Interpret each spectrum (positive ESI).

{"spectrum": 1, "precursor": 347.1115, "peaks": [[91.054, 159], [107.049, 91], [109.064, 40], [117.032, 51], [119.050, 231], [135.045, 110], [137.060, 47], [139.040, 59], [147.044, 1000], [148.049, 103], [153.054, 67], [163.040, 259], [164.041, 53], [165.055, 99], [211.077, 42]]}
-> Ion formula probably C18H19O7+. Confidence 0.86. RT 11.6 min.
Peak assignments: 91.054 C7H7+; 107.049 C7H7O+; 109.064 C7H9O+; 119.050 C8H7O+; 135.045 C8H7O2+; 137.060 C8H9O2+; 147.044 C9H7O2+; 153.054 C8H9O3+; 163.040 C9H7O3+; 165.055 C9H9O3+

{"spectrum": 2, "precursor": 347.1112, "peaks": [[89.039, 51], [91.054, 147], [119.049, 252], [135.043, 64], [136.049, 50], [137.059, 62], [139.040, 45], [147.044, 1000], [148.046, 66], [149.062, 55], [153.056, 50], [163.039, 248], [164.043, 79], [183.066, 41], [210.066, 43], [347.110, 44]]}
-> Ion formula probably C18H19O7+. Confidence 0.86. RT 11.6 min.
Peak assignments: 89.039 C7H5+; 91.054 C7H7+; 119.049 C8H7O+; 139.040 C7H7O3+; 147.044 C9H7O2+; 163.039 C9H7O3+; 183.066 C9H11O4+; 347.110 C18H19O7+ (precursor)

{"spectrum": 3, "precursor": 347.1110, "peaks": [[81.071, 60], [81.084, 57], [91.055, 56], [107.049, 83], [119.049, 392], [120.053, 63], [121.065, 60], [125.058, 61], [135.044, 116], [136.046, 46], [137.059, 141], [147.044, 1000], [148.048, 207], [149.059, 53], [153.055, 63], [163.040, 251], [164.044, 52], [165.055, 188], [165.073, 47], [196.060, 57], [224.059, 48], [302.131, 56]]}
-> C18H19O7+; most likely C18H18O7 as [M+H]+. No structure assigned. Confidence 0.76. RT 11.6 min.
Peak assignments: 81.071 C6H9+; 91.055 C7H7+; 107.049 C7H7O+; 119.049 C8H7O+; 121.065 C8H9O+; 135.044 C8H7O2+; 147.044 C9H7O2+; 153.055 C8H9O3+; 165.055 C9H9O3+

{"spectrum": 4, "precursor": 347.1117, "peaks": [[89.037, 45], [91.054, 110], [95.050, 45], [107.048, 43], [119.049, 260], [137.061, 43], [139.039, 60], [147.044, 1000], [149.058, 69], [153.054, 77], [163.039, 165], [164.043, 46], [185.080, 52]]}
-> Ion formula probably C18H19O7+. Confidence 0.86. RT 11.6 min.
Peak assignments: 91.054 C7H7+; 95.050 C6H7O+; 119.049 C8H7O+; 139.039 C7H7O3+; 147.044 C9H7O2+; 153.054 C8H9O3+; 163.039 C9H7O3+; 185.080 C9H13O4+

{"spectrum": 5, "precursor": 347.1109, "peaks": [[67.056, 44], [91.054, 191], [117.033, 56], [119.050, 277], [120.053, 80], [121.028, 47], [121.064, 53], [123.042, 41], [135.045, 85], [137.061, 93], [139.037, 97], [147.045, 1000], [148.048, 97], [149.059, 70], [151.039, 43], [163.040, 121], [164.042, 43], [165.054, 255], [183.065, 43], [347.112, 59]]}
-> Ion formula probably C18H19O7+. Confidence 0.86. RT 11.6 min.
Peak assignments: 91.054 C7H7+; 117.033 C8H5O+; 119.050 C8H7O+; 121.028 C7H5O2+; 121.064 C8H9O+; 135.045 C8H7O2+; 147.045 C9H7O2+; 149.059 C9H9O2+; 151.039 C8H7O3+; 163.040 C9H7O3+; 165.054 C9H9O3+; 183.065 C9H11O4+; 347.112 C18H19O7+ (precursor)

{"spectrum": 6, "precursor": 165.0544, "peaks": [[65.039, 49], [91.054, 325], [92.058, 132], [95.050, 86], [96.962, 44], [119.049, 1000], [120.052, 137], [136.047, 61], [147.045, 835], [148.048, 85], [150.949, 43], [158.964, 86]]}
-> Ion formula probably C9H9O3+. This ion alone may not settle the call. Confidence 0.78. RT 11.7 min.
Peak assignments: 65.039 C5H5+; 91.054 C7H7+; 95.050 C6H7O+; 119.049 C8H7O+; 147.045 C9H7O2+

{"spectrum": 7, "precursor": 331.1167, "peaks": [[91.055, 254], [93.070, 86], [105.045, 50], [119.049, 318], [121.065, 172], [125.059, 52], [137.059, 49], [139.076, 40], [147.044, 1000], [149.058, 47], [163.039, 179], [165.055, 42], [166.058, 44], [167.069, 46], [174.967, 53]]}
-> C18H19O6+; most likely C18H18O6 as [M+H]+. No structure assigned. Confidence 0.80. RT 11.7 min.
Peak assignments: 91.055 C7H7+; 93.070 C7H9+; 119.049 C8H7O+; 121.065 C8H9O+; 125.059 C7H9O2+; 137.059 C8H9O2+; 139.076 C8H11O2+; 147.044 C9H7O2+; 163.039 C9H7O3+; 165.055 C9H9O3+
Candidates for C18H18O6 [M+H]+, with the chance of each: O=C(C=Cc1ccc(O)cc1)OCC1=CC(O)C2C=COC(O)C12 (33%); none of these (67%)

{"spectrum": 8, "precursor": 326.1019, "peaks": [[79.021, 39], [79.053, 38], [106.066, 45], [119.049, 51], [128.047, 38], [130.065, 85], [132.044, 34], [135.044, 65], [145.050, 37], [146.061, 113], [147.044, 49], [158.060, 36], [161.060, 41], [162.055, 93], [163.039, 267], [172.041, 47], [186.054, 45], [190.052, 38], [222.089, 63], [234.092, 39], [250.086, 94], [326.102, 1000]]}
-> Ion formula probably C18H16NO5+. This scan alone may not settle the call. Confidence 0.77. RT 11.7 min.
Peak assignments: 106.066 C7H8N+; 119.049 C8H7O+; 130.065 C9H8N+; 132.044 C8H6NO+; 135.044 C8H7O2+; 145.050 C6H9O4+; 146.061 C9H8NO+; 147.044 C9H7O2+; 158.060 C10H8NO+; 161.060 C10H9O2+; 162.055 C9H8NO2+; 163.039 C9H7O3+; 186.054 C11H8NO2+; 234.092 C16H12NO+; 250.086 C16H12NO2+; 326.102 C18H16NO5+ (precursor)
Candidates for C18H15NO5 [M+H]+, with the chance of each: Cc1ncc(CO)c2cc(C(=O)c3ccc4c(c3)OCCO4)oc12 (21%); O=C(CC1(O)C(=O)Nc2ccccc21)c1ccc2c(c1)OCCO2 (3%); none of these (76%)

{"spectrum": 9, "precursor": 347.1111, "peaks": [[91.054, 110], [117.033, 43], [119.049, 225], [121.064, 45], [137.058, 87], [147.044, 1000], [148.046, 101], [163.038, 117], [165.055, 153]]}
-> Ion formula probably C18H19O7+. Confidence 0.86. RT 11.7 min.
Peak assignments: 91.054 C7H7+; 117.033 C8H5O+; 119.049 C8H7O+; 121.064 C8H9O+; 147.044 C9H7O2+; 163.038 C9H7O3+; 165.055 C9H9O3+

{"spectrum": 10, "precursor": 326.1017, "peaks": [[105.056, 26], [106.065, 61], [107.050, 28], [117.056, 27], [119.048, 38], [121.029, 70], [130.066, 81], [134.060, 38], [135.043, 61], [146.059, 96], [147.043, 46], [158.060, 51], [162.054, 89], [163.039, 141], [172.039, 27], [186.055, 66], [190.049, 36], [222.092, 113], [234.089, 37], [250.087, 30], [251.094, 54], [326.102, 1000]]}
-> Ion formula probably C18H16NO5+. Confidence 0.78. RT 11.7 min.
Peak assignments: 106.065 C7H8N+; 107.050 C7H7O+; 117.056 C8H7N+•; 119.048 C8H7O+; 121.029 C7H5O2+; 134.060 C8H8NO+; 135.043 C8H7O2+; 146.059 C9H8NO+; 147.043 C9H7O2+; 158.060 C10H8NO+; 162.054 C9H8NO2+; 163.039 C9H7O3+; 172.039 C10H6NO2+; 186.055 C11H8NO2+; 190.049 C10H8NO3+; 222.092 C15H12NO+; 250.087 C16H12NO2+; 251.094 C16H13NO2+•; 326.102 C18H16NO5+ (precursor)
Candidates for C18H15NO5 [M+H]+, with the chance of each: Cc1ncc(CO)c2cc(C(=O)c3ccc4c(c3)OCCO4)oc12 (29%); O=C(CC1(O)C(=O)Nc2ccccc21)c1ccc2c(c1)OCCO2 (4%); none of these (67%)

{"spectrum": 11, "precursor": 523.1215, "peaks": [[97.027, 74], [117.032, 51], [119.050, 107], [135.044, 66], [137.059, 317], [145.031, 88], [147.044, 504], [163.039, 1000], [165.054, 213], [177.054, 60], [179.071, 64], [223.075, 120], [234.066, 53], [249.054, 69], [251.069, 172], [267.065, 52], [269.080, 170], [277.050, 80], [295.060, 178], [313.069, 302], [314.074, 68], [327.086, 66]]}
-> C27H23O11+; most likely C27H22O11 as [M+H]+. No structure assigned. Confidence 0.83. RT 11.7 min.
Peak assignments: 119.050 C8H7O+; 135.044 C8H7O2+; 137.059 C8H9O2+; 147.044 C9H7O2+; 163.039 C9H7O3+; 165.054 C9H9O3+; 177.054 C10H9O3+; 179.071 C10H11O3+; 223.075 C15H11O2+; 249.054 C16H9O3+; 267.065 C16H11O4+; 269.080 C16H13O4+; 277.050 C17H9O4+; 295.060 C17H11O5+; 327.086 C18H15O6+

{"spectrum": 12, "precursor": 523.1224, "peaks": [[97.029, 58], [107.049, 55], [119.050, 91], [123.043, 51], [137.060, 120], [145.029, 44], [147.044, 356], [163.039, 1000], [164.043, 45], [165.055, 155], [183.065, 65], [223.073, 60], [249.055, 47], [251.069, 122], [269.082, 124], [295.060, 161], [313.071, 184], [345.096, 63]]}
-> C27H23O11+; most likely C27H22O11 as [M+H]+. No structure assigned. Confidence 0.83. RT 11.7 min.
Peak assignments: 97.029 C5H5O2+; 107.049 C7H7O+; 119.050 C8H7O+; 123.043 C7H7O2+; 137.060 C8H9O2+; 145.029 C9H5O2+; 147.044 C9H7O2+; 163.039 C9H7O3+; 165.055 C9H9O3+; 183.065 C9H11O4+; 249.055 C16H9O3+; 251.069 C16H11O3+; 295.060 C17H11O5+; 313.071 C17H13O6+

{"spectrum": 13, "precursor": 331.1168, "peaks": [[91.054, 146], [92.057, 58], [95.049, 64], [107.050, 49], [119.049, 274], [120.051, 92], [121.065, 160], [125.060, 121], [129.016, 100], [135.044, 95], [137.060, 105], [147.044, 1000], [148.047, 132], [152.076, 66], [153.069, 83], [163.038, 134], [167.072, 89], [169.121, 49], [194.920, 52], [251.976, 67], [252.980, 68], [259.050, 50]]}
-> C18H19O6+; most likely C18H18O6 as [M+H]+. No structure assigned. Confidence 0.79. RT 11.7 min.
Peak assignments: 91.054 C7H7+; 95.049 C6H7O+; 107.050 C7H7O+; 119.049 C8H7O+; 121.065 C8H9O+; 125.060 C7H9O2+; 135.044 C8H7O2+; 137.060 C8H9O2+; 147.044 C9H7O2+; 153.069 C12H9+; 163.038 C9H7O3+

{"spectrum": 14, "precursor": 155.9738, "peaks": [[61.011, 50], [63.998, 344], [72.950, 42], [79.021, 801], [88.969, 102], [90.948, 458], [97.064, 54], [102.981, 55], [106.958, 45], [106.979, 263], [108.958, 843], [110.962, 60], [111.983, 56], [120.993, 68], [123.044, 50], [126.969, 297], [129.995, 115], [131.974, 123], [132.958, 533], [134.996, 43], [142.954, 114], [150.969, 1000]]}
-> Reads as inorganic or metal-containing ion. Confidence 0.80. RT 11.7 min.

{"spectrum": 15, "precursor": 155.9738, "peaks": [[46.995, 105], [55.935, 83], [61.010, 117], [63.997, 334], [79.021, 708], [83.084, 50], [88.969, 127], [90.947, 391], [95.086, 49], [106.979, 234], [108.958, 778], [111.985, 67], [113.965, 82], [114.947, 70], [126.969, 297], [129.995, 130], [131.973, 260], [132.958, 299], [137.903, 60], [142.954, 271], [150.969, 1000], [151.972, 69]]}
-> Reads as inorganic or metal-containing ion. Confidence 0.80. RT 11.8 min.

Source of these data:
Source: Stereospermum acuminatissimum
Study design: Dereplication of iridoid-type compounds in an extract of Stereospermum acuminatissimum using GNPS molecular networking.
Data set: extraction of irridoids from stereospermum genus.
